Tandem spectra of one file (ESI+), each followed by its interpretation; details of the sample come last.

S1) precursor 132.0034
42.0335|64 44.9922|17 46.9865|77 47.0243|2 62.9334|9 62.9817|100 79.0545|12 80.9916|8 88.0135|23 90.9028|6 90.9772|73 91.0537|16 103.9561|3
Reads as inorganic or metal-containing ion. Observed at 355 s.

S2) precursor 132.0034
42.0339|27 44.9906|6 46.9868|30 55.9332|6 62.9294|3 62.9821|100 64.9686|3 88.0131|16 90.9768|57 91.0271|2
Reads as inorganic or metal-containing ion. Observed at 359 s.

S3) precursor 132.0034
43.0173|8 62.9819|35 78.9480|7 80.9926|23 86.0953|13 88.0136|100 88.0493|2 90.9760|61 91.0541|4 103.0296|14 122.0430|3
Reads as inorganic or metal-containing ion. This scan alone may not settle the call. Observed at 355 s.

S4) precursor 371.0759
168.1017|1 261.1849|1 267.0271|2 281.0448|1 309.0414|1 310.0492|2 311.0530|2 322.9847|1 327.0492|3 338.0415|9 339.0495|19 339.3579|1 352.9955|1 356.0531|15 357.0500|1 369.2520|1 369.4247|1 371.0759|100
Likely formula C19H14O8 ([M+H]+, ion C19H15O8+). Observed at 359 s.
Annotated peaks: 281.0448 C16H9O5+ loss of C3H6O3; 327.0492 C17H11O7+ loss of C2H4O; 338.0415 C18H10O7+•; 339.0495 C18H11O7+ loss of CH4O; 356.0531 C18H12O8+•; 371.0759 C19H15O8+ precursor

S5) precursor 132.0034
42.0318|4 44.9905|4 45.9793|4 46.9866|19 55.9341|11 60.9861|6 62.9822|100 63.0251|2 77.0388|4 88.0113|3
Reads as inorganic or metal-containing ion. Observed at 359 s.

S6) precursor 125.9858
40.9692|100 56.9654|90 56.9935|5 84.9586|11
Reads as inorganic or metal-containing ion. Observed at 353 s.

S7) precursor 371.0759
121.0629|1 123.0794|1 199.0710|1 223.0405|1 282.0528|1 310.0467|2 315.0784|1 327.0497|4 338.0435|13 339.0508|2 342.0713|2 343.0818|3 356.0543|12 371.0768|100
The ion is C19H15O8+. This scan alone may not settle the call. Observed at 357 s.

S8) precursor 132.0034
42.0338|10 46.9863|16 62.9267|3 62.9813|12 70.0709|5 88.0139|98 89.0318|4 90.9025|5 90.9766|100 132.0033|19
Reads as inorganic or metal-containing ion. This scan alone may not settle the call. Observed at 358 s.

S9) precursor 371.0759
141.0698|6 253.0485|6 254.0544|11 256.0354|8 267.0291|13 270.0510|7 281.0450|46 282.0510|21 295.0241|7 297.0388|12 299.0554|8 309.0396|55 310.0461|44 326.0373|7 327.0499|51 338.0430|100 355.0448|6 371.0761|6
Likely formula C19H14O8 ([M+H]+, ion C19H15O8+). Observed at 357 s.
Annotated peaks: 141.0698 C11H9+; 253.0485 C15H9O4+ loss of C4H6O4; 281.0450 C16H9O5+ loss of C3H6O3; 297.0388 C16H9O6+ loss of C3H6O2; 299.0554 C16H11O6+ loss of C3H4O2; 309.0396 C17H9O6+ loss of C2H6O2; 310.0461 C17H10O6+•; 327.0499 C17H11O7+ loss of C2H4O; 355.0448 C18H11O8+ loss of CH4; 371.0761 C19H15O8+ precursor

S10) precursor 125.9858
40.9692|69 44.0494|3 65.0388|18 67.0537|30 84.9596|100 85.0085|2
Reads as inorganic or metal-containing ion. This scan alone may not settle the call. Observed at 357 s.

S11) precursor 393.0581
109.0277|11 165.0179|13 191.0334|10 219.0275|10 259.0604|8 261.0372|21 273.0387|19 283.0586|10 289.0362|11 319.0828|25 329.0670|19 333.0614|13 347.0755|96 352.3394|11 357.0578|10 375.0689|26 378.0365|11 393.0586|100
Ion formula probably C19H14NaO8+. This scan alone may not settle the call. Observed at 356 s.

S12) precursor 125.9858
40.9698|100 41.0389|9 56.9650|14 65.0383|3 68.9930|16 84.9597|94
Reads as inorganic or metal-containing ion. Observed at 359 s.

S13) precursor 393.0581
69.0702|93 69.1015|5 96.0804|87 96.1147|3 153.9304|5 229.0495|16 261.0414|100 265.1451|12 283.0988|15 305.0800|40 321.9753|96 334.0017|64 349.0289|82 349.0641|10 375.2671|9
The ion is C19H14NaO8+. Another ion of the same compound would help confirm this. Observed at 354 s.

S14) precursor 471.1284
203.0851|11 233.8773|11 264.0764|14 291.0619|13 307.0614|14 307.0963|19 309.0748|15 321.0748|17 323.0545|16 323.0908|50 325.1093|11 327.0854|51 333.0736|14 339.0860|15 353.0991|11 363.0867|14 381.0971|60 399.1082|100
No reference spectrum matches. Tentative formulas, best first: C16H29N2O10P2+ 0.24. Precursor loses C5H8O4 to 339.0860, C6H10O5 to 309.0748. Observed at 354 s.

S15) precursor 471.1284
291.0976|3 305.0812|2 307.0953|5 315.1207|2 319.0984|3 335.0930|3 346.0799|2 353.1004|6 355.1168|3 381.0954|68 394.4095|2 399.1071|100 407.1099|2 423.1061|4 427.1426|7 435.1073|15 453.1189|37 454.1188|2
Ion formula probably C24H23O10+. Observed at 354 s.
Annotated peaks: 307.0953 C19H15O4+ loss of C5H8O6; 353.1004 C20H17O6+ loss of C4H6O4; 381.0954 C21H17O7+ loss of C3H6O3; 399.1071 C21H19O8+ loss of C3H4O2; 435.1073 C24H19O8+ loss of 2 H2O; 453.1189 C24H21O9+ loss of H2O

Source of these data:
Source: Aspergillus section Flavi
Mass spectrometer: Agilent Quadrupole Time-of-Flight LC/MS
Study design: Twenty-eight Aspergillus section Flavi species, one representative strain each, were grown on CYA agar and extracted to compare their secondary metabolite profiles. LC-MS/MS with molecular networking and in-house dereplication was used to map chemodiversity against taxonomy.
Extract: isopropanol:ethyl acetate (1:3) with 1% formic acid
Time: 7 days
Material: agar culture plugs
Medium: Czapek yeast agar (CYA)
Title: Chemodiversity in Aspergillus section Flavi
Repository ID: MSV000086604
